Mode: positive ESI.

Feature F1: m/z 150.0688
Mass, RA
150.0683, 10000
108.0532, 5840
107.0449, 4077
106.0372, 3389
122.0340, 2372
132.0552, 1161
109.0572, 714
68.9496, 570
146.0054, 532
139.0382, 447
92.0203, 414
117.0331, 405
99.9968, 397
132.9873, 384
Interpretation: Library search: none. Formula: undetermined. RT 15 s.

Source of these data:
Mass spectrometer: impact HD
Study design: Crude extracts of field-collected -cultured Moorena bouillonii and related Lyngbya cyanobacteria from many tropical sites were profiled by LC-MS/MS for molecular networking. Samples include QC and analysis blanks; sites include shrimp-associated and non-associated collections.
Sample metadata: run type: blank
Title: Moorena bouillonii extracts
Keywords: Cyanobacterium, Moorena bouillonii
Repository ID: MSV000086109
